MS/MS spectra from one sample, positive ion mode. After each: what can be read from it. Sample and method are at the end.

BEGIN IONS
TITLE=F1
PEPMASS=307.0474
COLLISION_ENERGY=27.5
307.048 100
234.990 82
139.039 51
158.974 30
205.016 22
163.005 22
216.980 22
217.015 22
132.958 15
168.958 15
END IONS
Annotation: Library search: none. Candidate ion formulas, none certain: C9H18NaO6P2+ (score 0.10, explains 82%). Low-mass fragments fit 139.039 C7H7O3+.

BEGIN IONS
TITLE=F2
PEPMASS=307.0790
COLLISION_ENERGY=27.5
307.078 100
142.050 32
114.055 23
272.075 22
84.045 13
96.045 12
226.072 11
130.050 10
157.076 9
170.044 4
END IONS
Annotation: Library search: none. Formula: undetermined. Low-mass fragments fit 157.076 C10H9N2+, 142.050 C6H8NO3+, 130.050 C5H8NO3+, 114.055 C5H8NO2+, 96.045 C5H6NO+, 84.045 C4H6NO+. Often a marker: 84.045 (glutamate or glutamine fragment); isomers are possible.

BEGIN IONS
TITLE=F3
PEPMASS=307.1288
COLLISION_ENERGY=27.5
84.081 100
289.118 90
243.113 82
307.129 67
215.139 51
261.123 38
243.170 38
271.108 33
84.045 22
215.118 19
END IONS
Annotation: Tentative composition C15H19N2O5+. (p = 0.77).
Peaks:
- 84.045 C4H6NO+
- 84.081 C5H10N+
- 215.118 C13H15N2O+ loss of C2H4O4
- 243.113 C14H15N2O2+ loss of CH2O2 + H2O
- 261.123 C14H17N2O3+ loss of CH2O2
- 271.108 C15H15N2O3+ loss of 2 H2O
- 289.118 C15H17N2O4+ loss of H2O
- 307.129 precursor

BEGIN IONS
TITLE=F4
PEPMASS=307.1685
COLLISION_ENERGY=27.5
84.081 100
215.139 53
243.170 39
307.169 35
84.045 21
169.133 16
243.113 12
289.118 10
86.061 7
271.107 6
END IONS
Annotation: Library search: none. Formula: undetermined. Low-mass fragments fit 169.133 C9H17N2O+, 86.061 C4H8NO+.

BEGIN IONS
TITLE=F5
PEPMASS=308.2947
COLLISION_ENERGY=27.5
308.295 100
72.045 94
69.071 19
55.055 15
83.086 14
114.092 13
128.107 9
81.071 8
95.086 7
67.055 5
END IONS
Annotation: Tentatively the lipid FA 18:2 amide of dimethylamine (C20H37NO, [M+H]+). (p = 0.64).
Peaks:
- 55.055 C4H7+
- 67.055 C5H7+
- 69.071 C5H9+
- 72.045 C3H6NO+
- 81.071 C6H9+
- 83.086 C6H11+
- 95.086 C7H11+
- 114.092 C6H12NO+
- 128.107 C7H14NO+
- 308.295 precursor

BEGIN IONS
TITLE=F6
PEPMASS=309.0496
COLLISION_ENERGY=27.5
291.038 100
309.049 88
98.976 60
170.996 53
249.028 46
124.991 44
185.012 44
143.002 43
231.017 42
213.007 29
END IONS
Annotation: Likely calcium adduct ion: CaC9H17O9+. (p = 0.89).

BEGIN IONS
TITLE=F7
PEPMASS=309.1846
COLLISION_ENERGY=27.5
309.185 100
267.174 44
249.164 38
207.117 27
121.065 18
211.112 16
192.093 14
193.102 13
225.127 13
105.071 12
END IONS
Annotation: Tentative composition C21H25O2+. (p = 0.87).
Peaks:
- 105.071 C8H9+
- 121.065 C8H9O+
- 192.093 C15H12+•
- 193.102 C15H13+
- 207.117 C16H15+
- 211.112 C15H15O+ loss of C6H10O
- 225.127 C16H17O+ loss of C5H8O
- 249.164 C19H21+ loss of C2H4O2
- 267.174 C19H23O+ loss of C2H2O
- 309.185 precursor

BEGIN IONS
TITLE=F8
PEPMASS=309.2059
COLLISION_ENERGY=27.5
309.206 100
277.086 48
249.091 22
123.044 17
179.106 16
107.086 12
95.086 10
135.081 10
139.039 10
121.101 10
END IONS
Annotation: Tentative composition C18H29O4+. (p = 0.84).
Peaks:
- 95.086 C7H11+
- 107.086 C8H11+
- 121.101 C9H13+
- 123.044 C7H7O2+
- 135.081 C9H11O+
- 139.039 C7H7O3+
- 179.106 C11H15O2+
- 309.206 precursor

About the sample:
Source given for the study: Taxus wallichiana var. chinensis
MS platform: Q Exactive
Project: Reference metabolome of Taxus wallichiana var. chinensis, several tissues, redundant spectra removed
